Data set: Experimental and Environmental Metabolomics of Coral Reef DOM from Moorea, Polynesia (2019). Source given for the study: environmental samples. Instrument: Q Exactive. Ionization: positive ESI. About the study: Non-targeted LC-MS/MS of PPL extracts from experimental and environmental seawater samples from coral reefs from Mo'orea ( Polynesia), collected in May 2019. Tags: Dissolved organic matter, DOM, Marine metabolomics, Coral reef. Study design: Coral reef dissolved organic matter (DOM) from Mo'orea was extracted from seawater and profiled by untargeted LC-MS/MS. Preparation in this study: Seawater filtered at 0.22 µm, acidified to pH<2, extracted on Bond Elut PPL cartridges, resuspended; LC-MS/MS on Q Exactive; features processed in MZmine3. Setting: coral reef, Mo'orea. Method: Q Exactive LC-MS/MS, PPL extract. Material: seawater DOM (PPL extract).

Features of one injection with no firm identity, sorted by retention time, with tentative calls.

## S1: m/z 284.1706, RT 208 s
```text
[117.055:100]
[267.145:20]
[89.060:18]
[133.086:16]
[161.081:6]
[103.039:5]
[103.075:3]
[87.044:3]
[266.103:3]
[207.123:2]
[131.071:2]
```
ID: [M+NH4]+ of C11H22O7; best candidate, uncertain: COC(=O)COCCOCCOCCOCCO. Likely class: Carboxylic acids and derivatives. Confidence 0.69.
Annotated peaks: 89.060 C4H9O2+ (loss of C7H17NO5); 103.039 C4H7O3+ (loss of C7H19NO4); 117.055 C5H9O3+ (loss of C6H17NO4); 133.086 C6H13O3+ (loss of C5H13NO4); 267.145 C11H23O7+ (loss of NH3)
Possible structures for C11H22O7 [M+NH4]+ (probability): COC(=O)COCCOCCOCCOCCO 69%; something else 31%

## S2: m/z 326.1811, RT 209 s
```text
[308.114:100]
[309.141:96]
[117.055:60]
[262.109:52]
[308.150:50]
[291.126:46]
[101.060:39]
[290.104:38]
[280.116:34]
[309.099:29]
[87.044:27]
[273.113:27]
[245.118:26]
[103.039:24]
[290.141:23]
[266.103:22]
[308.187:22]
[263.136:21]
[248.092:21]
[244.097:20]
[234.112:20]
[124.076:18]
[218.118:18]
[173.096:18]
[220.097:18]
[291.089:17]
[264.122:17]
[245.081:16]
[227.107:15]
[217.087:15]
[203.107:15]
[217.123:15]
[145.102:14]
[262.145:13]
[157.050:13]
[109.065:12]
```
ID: Tentative composition C13H28NO8+. A better scan would help confirm this.

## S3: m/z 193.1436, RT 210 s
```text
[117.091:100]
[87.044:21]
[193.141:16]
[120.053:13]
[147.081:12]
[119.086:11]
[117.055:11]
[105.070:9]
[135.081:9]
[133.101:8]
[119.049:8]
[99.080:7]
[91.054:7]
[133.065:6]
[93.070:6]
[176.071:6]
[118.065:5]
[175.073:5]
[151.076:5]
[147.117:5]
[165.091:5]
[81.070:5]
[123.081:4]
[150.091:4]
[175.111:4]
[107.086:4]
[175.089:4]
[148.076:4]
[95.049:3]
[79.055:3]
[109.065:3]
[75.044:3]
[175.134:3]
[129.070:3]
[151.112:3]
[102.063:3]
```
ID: C9H21O4+; most likely C9H20O4 as [M+H]+. No structure assigned. Confidence 0.89.
Annotated peaks: 81.070 C6H9+ (loss of C3H12O4); 87.044 C4H7O2+ (loss of C5H14O2); 91.054 C7H7+ (loss of C2H14O4); 93.070 C7H9+ (loss of C2H12O4); 99.080 C6H11O+ (loss of C3H10O3); 105.070 C8H9+ (loss of CH12O4); 107.086 C8H11+ (loss of CH10O4); 117.091 C6H13O2+ (loss of C3H8O2); 123.081 C8H11O+ (loss of CH10O3)

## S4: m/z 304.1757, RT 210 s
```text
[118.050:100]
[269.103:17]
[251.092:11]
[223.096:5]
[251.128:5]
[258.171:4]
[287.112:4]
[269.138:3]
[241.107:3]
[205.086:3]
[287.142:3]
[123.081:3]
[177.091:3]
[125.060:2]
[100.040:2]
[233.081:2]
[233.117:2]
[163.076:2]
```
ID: Tentative composition C14H26NO6+. Confidence 0.64.
Annotated peaks: 118.050 C4H8NO3+ (loss of C10H18O3); 223.096 C12H15O4+ (loss of C2H11NO2); 251.128 C14H19O4+ (loss of 2 H2O + NH3); 258.171 C13H24NO4+ (loss of CH2O2)
Possible structures for C14H25NO6 [M+H]+ (probability): CC(C)(C)OC(=O)CN(CC(=O)O)CC(=O)OC(C)(C)C 11%; something else 89%

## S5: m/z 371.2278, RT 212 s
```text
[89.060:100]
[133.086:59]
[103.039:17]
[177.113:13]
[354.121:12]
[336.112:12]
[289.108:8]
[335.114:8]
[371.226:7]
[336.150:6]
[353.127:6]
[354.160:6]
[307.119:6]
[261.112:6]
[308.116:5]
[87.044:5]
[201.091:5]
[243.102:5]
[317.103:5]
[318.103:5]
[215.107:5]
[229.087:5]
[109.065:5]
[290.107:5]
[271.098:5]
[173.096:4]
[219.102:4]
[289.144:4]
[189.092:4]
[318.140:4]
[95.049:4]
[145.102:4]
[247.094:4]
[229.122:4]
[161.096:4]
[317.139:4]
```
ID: [M+H]+ of C16H34O9; best candidate, uncertain: Octaethylene glycol, OCCOCCOCCOCCOCCOCCOCCOCCO. Confidence 0.64.
Annotated peaks: 87.044 C4H7O2+; 89.060 C4H9O2+; 103.039 C4H7O3+; 109.065 C7H9O+; 133.086 C6H13O3+; 173.096 C12H13O+ (loss of C4H22O8); 177.113 C8H17O4+ (loss of C8H18O5); 189.092 C12H13O2+ (loss of C4H22O7); 201.091 C13H13O2+ (loss of C3H22O7); 371.226 C16H35O9+ precursor
Possible structures for C16H34O9 [M+H]+ (probability): Octaethylene glycol, OCCOCCOCCOCCOCCOCCOCCOCCO 64%; something else 36%

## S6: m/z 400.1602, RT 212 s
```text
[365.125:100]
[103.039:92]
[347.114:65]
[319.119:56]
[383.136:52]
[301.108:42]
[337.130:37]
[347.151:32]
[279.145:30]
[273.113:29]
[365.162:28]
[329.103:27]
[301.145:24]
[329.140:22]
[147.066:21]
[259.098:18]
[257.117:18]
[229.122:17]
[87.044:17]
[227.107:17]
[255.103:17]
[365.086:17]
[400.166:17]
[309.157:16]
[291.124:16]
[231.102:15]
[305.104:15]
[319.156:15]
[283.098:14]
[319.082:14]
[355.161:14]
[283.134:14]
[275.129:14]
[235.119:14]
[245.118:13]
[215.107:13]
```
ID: C18H26NO9+; most likely C18H22O9 as [M+NH4]+. No structure assigned. Confidence 0.95.
Annotated peaks: 87.044 C4H7O2+; 103.039 C4H7O3+; 147.066 C6H11O4+; 215.107 C14H15O2+ (loss of C4H11NO7); 227.107 C15H15O2+ (loss of C3H11NO7); 229.122 C15H17O2+ (loss of C3H9NO7); 231.102 C14H15O3+ (loss of C4H11NO6); 235.119 C10H19O6+ (loss of C8H7NO3); 245.118 C15H17O3+ (loss of C3H9NO6); 255.103 C16H15O3+ (loss of C2H11NO6); 257.117 C16H17O3+ (loss of C2H9NO6); 273.113 C16H17O4+ (loss of C2H9NO5); 279.145 C12H23O7+ (loss of C6H3NO2); 291.124 C16H19O5+ (loss of C2H7NO4); 301.108 C17H17O5+ (loss of CH9NO4); 309.157 C16H23NO5+•; 319.082 C16H15O7+ (loss of C2H11NO2); 319.119 C17H19O6+ (loss of CH7NO3); 329.103 C18H17O6+ (loss of H9NO3); 347.114 C18H19O7+ (loss of 2 H2O + NH3)

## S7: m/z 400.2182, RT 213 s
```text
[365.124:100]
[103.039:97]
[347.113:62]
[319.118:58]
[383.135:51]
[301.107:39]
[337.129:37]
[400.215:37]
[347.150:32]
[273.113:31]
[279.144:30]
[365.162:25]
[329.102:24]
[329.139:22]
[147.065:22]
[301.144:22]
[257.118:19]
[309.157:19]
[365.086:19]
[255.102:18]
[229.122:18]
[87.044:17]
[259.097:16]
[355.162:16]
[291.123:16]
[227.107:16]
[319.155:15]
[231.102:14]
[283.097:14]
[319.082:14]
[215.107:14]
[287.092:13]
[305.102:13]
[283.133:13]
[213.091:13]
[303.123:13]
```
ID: C16H34NO10+; most likely C16H30O10 as [M+NH4]+. No structure assigned. Some main peaks are unassigned, so the spectrum may be mixed.

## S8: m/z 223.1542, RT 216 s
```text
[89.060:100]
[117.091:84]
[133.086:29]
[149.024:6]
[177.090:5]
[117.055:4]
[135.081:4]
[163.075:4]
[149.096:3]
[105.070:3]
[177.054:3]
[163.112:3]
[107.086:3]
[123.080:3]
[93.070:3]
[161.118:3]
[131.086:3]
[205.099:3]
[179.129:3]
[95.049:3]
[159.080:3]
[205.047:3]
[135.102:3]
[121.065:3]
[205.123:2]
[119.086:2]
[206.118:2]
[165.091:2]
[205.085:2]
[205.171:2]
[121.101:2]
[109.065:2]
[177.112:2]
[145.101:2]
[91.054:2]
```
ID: [M+H]+ of C10H22O5; best candidate, uncertain: 3,6,9,12-Tetraoxatetradecan-1-ol, CCOCCOCCOCCOCCO. Likely class: Organooxygen compounds. Confidence 0.58.
Annotated peaks: 89.060 C4H9O2+ (loss of C6H14O3); 117.055 C5H9O3+ (loss of C5H14O2); 117.091 C6H13O2+ (loss of C4H10O3); 133.086 C6H13O3+ (loss of C4H10O2); 135.081 C9H11O+ (loss of CH12O4)
Possible structures for C10H22O5 [M+H]+ (probability): 3,6,9,12-Tetraoxatetradecan-1-ol, CCOCCOCCOCCOCCO 58%; something else 42%

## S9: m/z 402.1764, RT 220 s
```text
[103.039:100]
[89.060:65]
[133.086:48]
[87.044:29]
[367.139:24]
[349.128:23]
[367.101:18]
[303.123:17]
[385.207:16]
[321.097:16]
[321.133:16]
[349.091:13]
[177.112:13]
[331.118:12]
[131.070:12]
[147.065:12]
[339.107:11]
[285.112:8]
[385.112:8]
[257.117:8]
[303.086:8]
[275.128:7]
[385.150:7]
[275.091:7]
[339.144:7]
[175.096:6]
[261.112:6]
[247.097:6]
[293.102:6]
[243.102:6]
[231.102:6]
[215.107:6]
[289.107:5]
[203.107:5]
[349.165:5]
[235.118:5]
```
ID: Tentative composition C18H28NO9+. Confidence 0.60.
Annotated peaks: 87.044 C4H7O2+; 89.060 C4H9O2+; 103.039 C4H7O3+; 131.070 C6H11O3+; 133.086 C6H13O3+; 147.065 C6H11O4+; 175.096 C8H15O4+; 177.112 C8H17O4+; 203.107 C13H15O2+ (loss of C5H13NO7); 215.107 C14H15O2+ (loss of C4H13NO7); 235.118 C10H19O6+ (loss of C8H9NO3); 243.102 C15H15O3+ (loss of C3H13NO6); 257.117 C16H17O3+ (loss of C2H11NO6); 261.112 C15H17O4+ (loss of C3H11NO5); 275.091 C15H15O5+ (loss of C3H13NO4); 275.128 C16H19O4+ (loss of C2H9NO5); 285.112 C17H17O4+ (loss of CH11NO5); 289.107 C16H17O5+ (loss of C2H11NO4); 293.102 C15H17O6+ (loss of C3H11NO3); 303.086 C16H15O6+ (loss of C2H13NO3); 303.123 C17H19O5+ (loss of CH9NO4); 321.097 C16H17O7+ (loss of C2H11NO2); 321.133 C17H21O6+ (loss of CH7NO3); 331.118 C18H19O6+ (loss of H9NO3); 339.107 C16H19O8+ (loss of C2H9NO); 339.144 C17H23O7+ (loss of CH5NO2); 349.128 C18H21O7+ (loss of 2 H2O + NH3); 367.139 C18H23O8+ (loss of H2O + NH3); 385.150 C18H25O9+ (loss of NH3)

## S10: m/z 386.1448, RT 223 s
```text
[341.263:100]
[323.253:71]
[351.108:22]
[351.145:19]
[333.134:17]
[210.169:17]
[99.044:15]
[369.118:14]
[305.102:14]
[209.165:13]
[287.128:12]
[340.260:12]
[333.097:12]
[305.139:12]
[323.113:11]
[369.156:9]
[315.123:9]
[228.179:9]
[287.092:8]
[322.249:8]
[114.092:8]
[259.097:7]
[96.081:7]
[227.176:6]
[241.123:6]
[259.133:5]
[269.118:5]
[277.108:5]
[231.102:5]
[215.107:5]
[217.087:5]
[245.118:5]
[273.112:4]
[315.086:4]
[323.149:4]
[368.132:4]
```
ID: C17H24NO9+; most likely C17H20O9 as [M+NH4]+. No structure assigned. Some main peaks are unassigned, so the spectrum may be mixed.

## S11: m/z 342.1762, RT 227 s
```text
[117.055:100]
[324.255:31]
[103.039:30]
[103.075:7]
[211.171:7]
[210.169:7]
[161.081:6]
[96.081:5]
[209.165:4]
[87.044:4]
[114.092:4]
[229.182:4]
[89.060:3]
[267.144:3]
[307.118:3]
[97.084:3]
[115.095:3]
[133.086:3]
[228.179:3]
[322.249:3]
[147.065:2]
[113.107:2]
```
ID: Tentatively COC(=O)COCCOCCOCCOCCOCC(=O)O or a related isomer (C13H24O9, [M+NH4]+). Confidence 0.50.
Annotated peaks: 87.044 C4H7O2+; 103.039 C4H7O3+; 103.075 C5H11O2+; 117.055 C5H9O3+; 161.081 C7H13O4+ (loss of C6H15NO5)
Possible structures for C13H24O9 [M+NH4]+ (probability): COC(=O)COCCOCCOCCOCCOCC(=O)O 27%; something else 73%

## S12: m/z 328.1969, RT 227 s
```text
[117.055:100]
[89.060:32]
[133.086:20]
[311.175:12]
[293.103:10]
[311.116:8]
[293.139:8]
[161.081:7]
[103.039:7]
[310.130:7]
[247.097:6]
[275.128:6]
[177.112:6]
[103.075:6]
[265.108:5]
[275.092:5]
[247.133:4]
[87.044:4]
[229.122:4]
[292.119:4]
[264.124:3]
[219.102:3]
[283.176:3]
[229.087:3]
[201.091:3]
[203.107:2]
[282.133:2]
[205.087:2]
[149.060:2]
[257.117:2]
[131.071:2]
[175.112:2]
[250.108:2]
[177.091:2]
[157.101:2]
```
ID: Tentatively COC(=O)COCCOCCOCCOCCOCCO or a related isomer (C13H26O8, [M+NH4]+). Confidence 0.52.
Annotated peaks: 87.044 C4H7O2+; 89.060 C4H9O2+; 103.039 C4H7O3+; 103.075 C5H11O2+; 117.055 C5H9O3+; 133.086 C6H13O3+ (loss of C7H17NO5); 161.081 C7H13O4+ (loss of C6H17NO4); 177.112 C8H17O4+ (loss of C5H13NO4)
Possible structures for C13H26O8 [M+NH4]+ (probability): COC(=O)COCCOCCOCCOCCOCCO 24%; something else 76%

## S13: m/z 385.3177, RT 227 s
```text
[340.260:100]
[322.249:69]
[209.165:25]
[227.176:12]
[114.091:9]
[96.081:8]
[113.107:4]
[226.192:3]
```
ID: Precursor loses C2H7N to 340.260. Formula candidates: C20H41N4O3+ 0.76. Top candidate: [M+H]+ of C20H40N4O3. If C20H41N4O3+: main product ions: 340.260 C18H34N3O3+, 322.249 C18H32N3O2+, 227.176 C12H23N2O2+, 209.165 C12H21N2O+, 114.091 C6H12NO+, 96.081 C6H10N+. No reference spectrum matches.

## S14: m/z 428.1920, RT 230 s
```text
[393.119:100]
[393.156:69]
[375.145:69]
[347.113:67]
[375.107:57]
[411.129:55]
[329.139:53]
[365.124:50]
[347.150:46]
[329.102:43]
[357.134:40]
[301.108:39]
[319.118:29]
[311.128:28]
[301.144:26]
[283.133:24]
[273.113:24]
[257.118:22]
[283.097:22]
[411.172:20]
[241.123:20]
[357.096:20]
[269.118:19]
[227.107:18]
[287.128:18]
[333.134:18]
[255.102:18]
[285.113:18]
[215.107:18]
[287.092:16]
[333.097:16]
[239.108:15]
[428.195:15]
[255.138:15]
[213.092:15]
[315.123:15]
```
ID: C20H30NO9+; most likely C20H26O9 as [M+NH4]+. No structure assigned. Confidence 0.97.
Annotated peaks: 215.107 C14H15O2+; 227.107 C15H15O2+; 255.138 C17H19O2+ (loss of C3H11NO7); 269.118 C17H17O3+ (loss of C3H13NO6); 283.097 C17H15O4+ (loss of C3H15NO5); 283.133 C18H19O3+ (loss of C2H11NO6); 285.113 C17H17O4+ (loss of C3H13NO5); 287.128 C17H19O4+ (loss of C3H11NO5); 301.108 C17H17O5+ (loss of C3H13NO4); 301.144 C18H21O4+ (loss of C2H9NO5); 311.128 C19H19O4+ (loss of CH11NO5); 315.123 C18H19O5+ (loss of C2H11NO4); 319.118 C17H19O6+ (loss of C3H11NO3); 329.102 C18H17O6+ (loss of C2H13NO3); 329.139 C19H21O5+ (loss of CH9NO4); 333.097 C17H17O7+ (loss of C3H13NO2); 333.134 C18H21O6+ (loss of C2H9NO3); 347.113 C18H19O7+ (loss of C2H11NO2); 347.150 C19H23O6+ (loss of CH7NO3); 357.134 C20H21O6+ (loss of H9NO3); 365.124 C18H21O8+ (loss of C2H9NO); 375.145 C20H23O7+ (loss of 2 H2O + NH3); 428.195 C20H30NO9+ precursor

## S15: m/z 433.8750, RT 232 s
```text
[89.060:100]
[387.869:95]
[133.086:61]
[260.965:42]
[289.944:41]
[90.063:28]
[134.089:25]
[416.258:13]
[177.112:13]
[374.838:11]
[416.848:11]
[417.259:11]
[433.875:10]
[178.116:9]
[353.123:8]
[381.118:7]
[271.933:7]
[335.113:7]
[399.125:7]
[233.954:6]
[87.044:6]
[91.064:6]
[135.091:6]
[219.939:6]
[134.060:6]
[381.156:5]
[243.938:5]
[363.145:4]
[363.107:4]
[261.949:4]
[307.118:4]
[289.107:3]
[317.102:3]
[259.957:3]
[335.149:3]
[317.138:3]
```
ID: Reads as inorganic or metal-containing ion. Confidence 0.80.
